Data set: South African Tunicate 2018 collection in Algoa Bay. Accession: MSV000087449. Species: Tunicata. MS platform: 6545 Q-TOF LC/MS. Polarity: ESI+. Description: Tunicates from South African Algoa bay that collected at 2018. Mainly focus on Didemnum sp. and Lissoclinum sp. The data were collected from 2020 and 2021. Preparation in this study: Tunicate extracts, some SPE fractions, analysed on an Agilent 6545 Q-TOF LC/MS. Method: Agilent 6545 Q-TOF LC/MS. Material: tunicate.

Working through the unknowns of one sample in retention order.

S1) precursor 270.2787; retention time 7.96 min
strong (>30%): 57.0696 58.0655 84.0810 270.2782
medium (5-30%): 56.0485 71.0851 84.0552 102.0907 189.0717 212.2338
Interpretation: C17H36NO+; most likely C17H36NO as [M]+. No structure assigned. Estimated probability 0.85.
Assigned peaks: m/z 56.0485 C3H6N+ | m/z 57.0696 C4H9+ | m/z 58.0655 C3H8N+ | m/z 71.0851 C5H11+ (loss of C12H25NO) | m/z 84.0810 C5H10N+ (loss of C12H26O) | m/z 102.0907 C5H12NO+ (loss of C12H24) | m/z 270.2782 C17H36NO+ (precursor)
Candidates for C17H36NO [M]+, with the chance of each: dodecyl-[(E)-3-hydroxyprop-1-enyl]-dimethylazanium, CCCCCCCCCCCC[N+](C)(C)C=CCO: 0.27 | dodecyl-dimethyl-(oxiran-2-ylmethyl)azanium, CCCCCCCCCCCC[N+](C)(C)CC1CO1: 0.10 | dodecyl-dimethyl-(2-oxopropyl)azanium, CCCCCCCCCCCC[N+](C)(C)CC(C)=O: 0.04 | not listed: 0.59

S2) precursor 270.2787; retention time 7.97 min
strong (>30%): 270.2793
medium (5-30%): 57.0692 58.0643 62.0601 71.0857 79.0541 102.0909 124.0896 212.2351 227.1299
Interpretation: Ion formula probably C17H36NO+. Estimated probability 0.82.
Assigned peaks: m/z 57.0692 C4H9+ | m/z 58.0643 C3H8N+ | m/z 62.0601 C2H8NO+ | m/z 71.0857 C5H11+ (loss of C12H25NO) | m/z 79.0541 C6H7+ (loss of C11H29NO) | m/z 102.0909 C5H12NO+ (loss of C12H24) | m/z 270.2793 C17H36NO+ (precursor)

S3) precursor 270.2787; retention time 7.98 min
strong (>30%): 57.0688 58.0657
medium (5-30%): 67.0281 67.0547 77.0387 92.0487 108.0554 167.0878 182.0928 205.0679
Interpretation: Ion formula C17H36NO+; adduct and structure open. This scan alone may not settle the call.

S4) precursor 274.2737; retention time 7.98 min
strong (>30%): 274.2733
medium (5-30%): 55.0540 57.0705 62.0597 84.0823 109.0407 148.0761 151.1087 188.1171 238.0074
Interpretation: Ion formula probably C16H36NO2+.

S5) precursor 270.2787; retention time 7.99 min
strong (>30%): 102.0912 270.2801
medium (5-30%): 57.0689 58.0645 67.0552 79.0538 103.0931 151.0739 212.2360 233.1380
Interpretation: Ion formula probably C17H36NO+. Estimated probability 0.84.
Assigned peaks: m/z 57.0689 C4H9+ | m/z 58.0645 C3H8N+ | m/z 67.0552 C5H7+ | m/z 79.0538 C6H7+ (loss of C11H29NO) | m/z 102.0912 C5H12NO+ (loss of C12H24) | m/z 212.2360 C14H30N+ (loss of C3H6O) | m/z 270.2801 C17H36NO+ (precursor)

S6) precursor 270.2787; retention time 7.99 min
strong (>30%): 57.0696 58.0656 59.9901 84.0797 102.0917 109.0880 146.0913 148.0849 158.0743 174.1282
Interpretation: Ion formula probably C17H36NO+. Much of the strong signal is not assigned to this ion.

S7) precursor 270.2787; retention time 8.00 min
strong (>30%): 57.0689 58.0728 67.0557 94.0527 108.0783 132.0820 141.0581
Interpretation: Ion formula C17H36NO+; adduct and structure open. This scan alone may not settle the call.

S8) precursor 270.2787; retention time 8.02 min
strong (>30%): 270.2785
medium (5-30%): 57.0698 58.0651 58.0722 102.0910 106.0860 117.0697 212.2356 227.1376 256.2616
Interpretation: Ion formula probably C17H36NO+.

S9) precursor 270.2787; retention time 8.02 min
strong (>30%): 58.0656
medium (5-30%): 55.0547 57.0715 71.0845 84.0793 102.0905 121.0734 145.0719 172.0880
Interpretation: Ion formula C17H36NO+; adduct and structure open. This scan alone may not settle the call. Estimated probability 0.92.
Assigned peaks: m/z 55.0547 C4H7+ | m/z 58.0656 C3H8N+ | m/z 71.0845 C5H11+ (loss of C12H25NO) | m/z 102.0905 C5H12NO+ (loss of C12H24)

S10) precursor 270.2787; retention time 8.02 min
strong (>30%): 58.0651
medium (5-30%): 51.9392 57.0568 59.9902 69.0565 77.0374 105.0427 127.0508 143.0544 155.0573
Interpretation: C17H36NO+; most likely C17H36NO as [M]+. No structure assigned. This scan alone may not settle the call. Estimated probability 0.83.
Assigned peaks: m/z 58.0651 C3H8N+
Candidates for C17H36NO [M]+, with the chance of each: dodecyl-[(E)-3-hydroxyprop-1-enyl]-dimethylazanium, CCCCCCCCCCCC[N+](C)(C)C=CCO: 0.24 | dodecyl-dimethyl-(oxiran-2-ylmethyl)azanium, CCCCCCCCCCCC[N+](C)(C)CC1CO1: 0.09 | dodecyl-dimethyl-(2-oxopropyl)azanium, CCCCCCCCCCCC[N+](C)(C)CC(C)=O: 0.03 | not listed: 0.64

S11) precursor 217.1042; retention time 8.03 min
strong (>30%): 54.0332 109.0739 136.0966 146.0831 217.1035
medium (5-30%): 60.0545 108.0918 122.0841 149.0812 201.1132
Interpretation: Small ions: 136.0966 C5H14NO3+, 54.0332 C3H4N+. No formula scored well. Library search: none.

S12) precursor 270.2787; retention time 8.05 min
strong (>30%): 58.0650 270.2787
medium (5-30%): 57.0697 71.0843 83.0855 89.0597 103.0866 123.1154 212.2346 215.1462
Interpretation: Ion formula probably C17H36NO+.

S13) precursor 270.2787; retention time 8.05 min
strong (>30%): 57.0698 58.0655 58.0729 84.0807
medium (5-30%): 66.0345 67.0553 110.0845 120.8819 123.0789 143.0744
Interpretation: Ion formula probably C17H36NO+. Estimated probability 0.78.
Assigned peaks: m/z 57.0698 C4H9+ | m/z 58.0655 C3H8N+ | m/z 84.0807 C5H10N+ (loss of C12H26O)

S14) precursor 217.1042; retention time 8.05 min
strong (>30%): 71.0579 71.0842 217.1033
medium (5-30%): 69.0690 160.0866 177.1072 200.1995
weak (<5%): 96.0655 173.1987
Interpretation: No formula scored well. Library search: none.

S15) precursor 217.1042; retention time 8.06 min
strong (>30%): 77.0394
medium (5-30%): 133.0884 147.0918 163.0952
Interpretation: Small ions: 147.0918 C9H11N2+, 77.0394 C6H5+. Candidate ion formulas, none certain: C14H17S+ 0.14. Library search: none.

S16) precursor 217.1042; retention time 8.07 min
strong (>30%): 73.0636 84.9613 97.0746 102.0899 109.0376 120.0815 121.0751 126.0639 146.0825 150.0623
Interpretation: Small ions: 121.0751 C7H9N2+. No formula scored well. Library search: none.

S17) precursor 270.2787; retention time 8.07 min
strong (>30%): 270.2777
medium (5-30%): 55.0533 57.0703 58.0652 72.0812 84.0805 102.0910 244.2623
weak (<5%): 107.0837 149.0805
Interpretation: C17H36NO+; most likely C17H35NO as [M+H]+. No structure assigned. Estimated probability 0.84.
Assigned peaks: m/z 55.0533 C4H7+ | m/z 57.0703 C4H9+ | m/z 58.0652 C3H8N+ | m/z 72.0812 C4H10N+ (loss of C13H26O) | m/z 84.0805 C5H10N+ (loss of C12H26O) | m/z 102.0910 C5H12NO+ (loss of C12H24) | m/z 244.2623 C15H34NO+ (loss of C2H2) | m/z 270.2777 C17H36NO+ (precursor)
Candidates for C17H35NO [M+H]+, with the chance of each: 1-dodecylpiperidin-4-ol, CCCCCCCCCCCCN1CCC(O)CC1: 0.11 | not listed: 0.89

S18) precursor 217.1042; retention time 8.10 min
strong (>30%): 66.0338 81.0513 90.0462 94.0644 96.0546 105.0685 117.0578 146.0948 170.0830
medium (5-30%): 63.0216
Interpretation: Small ions: 94.0644 C6H8N+, 66.0338 C4H4N+. No formula scored well. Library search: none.

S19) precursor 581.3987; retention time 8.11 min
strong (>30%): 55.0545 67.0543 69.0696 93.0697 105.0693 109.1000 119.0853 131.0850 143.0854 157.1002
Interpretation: Ion formula probably C40H53O3+. Estimated probability 0.52.
Assigned peaks: m/z 55.0545 C4H7+ | m/z 67.0543 C5H7+ | m/z 69.0696 C5H9+ | m/z 93.0697 C7H9+ | m/z 105.0693 C8H9+ | m/z 119.0853 C9H11+ | m/z 131.0850 C10H11+ | m/z 143.0854 C11H11+ | m/z 157.1002 C12H13+

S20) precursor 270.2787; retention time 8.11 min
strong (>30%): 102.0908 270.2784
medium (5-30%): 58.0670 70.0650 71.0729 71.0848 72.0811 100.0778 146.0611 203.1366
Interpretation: C17H36NO+; most likely C17H35NO as [M+H]+. No structure assigned. Estimated probability 0.83.
Assigned peaks: m/z 70.0650 C4H8N+ | m/z 71.0848 C5H11+ (loss of C12H25NO) | m/z 72.0811 C4H10N+ (loss of C13H26O) | m/z 102.0908 C5H12NO+ (loss of C12H24) | m/z 270.2784 C17H36NO+ (precursor)
Candidates for C17H35NO [M+H]+, with the chance of each: 4-tridecylmorpholine, CCCCCCCCCCCCCN1CCOCC1: 0.14 | not listed: 0.86

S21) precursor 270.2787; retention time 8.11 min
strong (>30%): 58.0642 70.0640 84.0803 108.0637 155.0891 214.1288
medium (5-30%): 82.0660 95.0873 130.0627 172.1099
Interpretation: Ion formula probably C17H36NO+. Much of the strong signal is not assigned to this ion.

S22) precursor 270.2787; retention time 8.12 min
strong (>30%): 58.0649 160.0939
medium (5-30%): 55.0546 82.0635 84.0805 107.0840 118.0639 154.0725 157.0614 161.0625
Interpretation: C17H36NO+; most likely C17H35NO as [M+H]+. No structure assigned. This scan alone may not settle the call. Estimated probability 0.78.
Assigned peaks: m/z 55.0546 C4H7+ | m/z 58.0649 C3H8N+ | m/z 84.0805 C5H10N+ (loss of C12H26O)
Candidates for C17H35NO [M+H]+, with the chance of each: 4-tridecylmorpholine, CCCCCCCCCCCCCN1CCOCC1: 0.12 | not listed: 0.88

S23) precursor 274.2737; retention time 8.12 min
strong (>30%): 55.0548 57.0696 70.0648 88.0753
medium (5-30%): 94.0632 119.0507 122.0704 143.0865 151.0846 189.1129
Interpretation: C16H36NO2+; most likely C16H35NO2 as [M+H]+. No structure assigned. This scan alone may not settle the call. Estimated probability 0.80.
Assigned peaks: m/z 55.0548 C4H7+ | m/z 57.0696 C4H9+ | m/z 70.0648 C4H8N+ | m/z 88.0753 C4H10NO+ (loss of C12H26O)
Candidates for C16H35NO2 [M+H]+, with the chance of each: Lauryldiethanolamine, CCCCCCCCCCCCN(CCO)CCO: 0.39 | not listed: 0.61

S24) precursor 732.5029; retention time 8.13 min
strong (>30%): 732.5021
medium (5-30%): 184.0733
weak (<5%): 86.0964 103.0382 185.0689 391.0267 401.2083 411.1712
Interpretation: Small ions: 103.0382 C4H7O3+, 86.0964 C5H12N+. No formula scored well. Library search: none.

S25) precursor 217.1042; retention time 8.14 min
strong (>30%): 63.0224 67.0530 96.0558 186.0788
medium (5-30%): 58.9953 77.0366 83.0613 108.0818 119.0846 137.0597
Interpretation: Small ions: 119.0846 C9H11+, 63.0224 C5H3+. No formula scored well. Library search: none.

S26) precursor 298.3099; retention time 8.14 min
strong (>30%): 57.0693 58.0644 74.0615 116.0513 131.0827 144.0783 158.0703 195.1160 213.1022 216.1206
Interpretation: C19H40NO+; most likely C19H39NO as [M+H]+. No structure assigned. Much of the strong signal is not assigned to this ion.

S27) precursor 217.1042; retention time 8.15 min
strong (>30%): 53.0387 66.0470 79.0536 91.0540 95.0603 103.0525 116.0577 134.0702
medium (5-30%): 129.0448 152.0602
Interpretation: Small ions: 95.0603 C5H7N2+, 91.0540 C7H7+, 79.0536 C6H7+, 53.0387 C4H5+. Commonly read as 91.0540 (benzyl or tropylium), though other structures fit. Candidate ion formulas, none certain: C14H17S+ 0.42. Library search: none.

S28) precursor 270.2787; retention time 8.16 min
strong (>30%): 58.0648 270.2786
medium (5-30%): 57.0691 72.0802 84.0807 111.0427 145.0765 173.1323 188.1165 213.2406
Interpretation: Ion formula probably C17H36NO+. Estimated probability 0.83.
Assigned peaks: m/z 57.0691 C4H9+ | m/z 58.0648 C3H8N+ | m/z 72.0802 C4H10N+ (loss of C13H26O) | m/z 84.0807 C5H10N+ (loss of C12H26O) | m/z 270.2786 C17H36NO+ (precursor)

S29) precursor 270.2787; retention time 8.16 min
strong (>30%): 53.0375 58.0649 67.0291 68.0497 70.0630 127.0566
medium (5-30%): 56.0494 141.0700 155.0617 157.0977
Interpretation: Ion formula C17H36NO+; adduct and structure open. This scan alone may not settle the call.

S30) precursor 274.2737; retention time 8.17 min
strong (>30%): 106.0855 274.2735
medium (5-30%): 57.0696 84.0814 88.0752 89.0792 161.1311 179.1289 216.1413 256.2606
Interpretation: Ion formula C16H36NO2+; adduct and structure open.

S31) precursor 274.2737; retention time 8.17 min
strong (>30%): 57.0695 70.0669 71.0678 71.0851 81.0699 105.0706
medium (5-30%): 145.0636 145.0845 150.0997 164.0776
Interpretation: Ion formula C16H36NO2+; adduct and structure open.

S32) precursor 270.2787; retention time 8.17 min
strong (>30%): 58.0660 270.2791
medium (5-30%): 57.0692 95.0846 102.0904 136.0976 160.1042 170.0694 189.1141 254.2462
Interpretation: Ion formula probably C17H36NO+. Estimated probability 0.68.
Assigned peaks: m/z 57.0692 C4H9+ | m/z 58.0660 C3H8N+ | m/z 95.0846 C7H11+ (loss of C10H25NO) | m/z 102.0904 C5H12NO+ (loss of C12H24) | m/z 254.2462 C16H32NO+ (loss of CH4) | m/z 270.2791 C17H36NO+ (precursor)

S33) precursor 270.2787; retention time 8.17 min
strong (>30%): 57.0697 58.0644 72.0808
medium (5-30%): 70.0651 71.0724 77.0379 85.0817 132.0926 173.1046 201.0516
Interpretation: Ion formula probably C17H36NO+. Estimated probability 0.75.
Assigned peaks: m/z 57.0697 C4H9+ | m/z 58.0644 C3H8N+ | m/z 70.0651 C4H8N+ | m/z 72.0808 C4H10N+ (loss of C13H26O)
Candidates for C17H36NO [M]+, with the chance of each: dodecyl-dimethyl-(oxiran-2-ylmethyl)azanium, CCCCCCCCCCCC[N+](C)(C)CC1CO1: 0.11 | not listed: 0.89

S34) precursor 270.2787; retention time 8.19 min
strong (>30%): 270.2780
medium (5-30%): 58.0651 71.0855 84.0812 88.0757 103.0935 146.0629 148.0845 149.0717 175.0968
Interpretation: C17H36NO+; most likely C17H35NO as [M+H]+. No structure assigned.
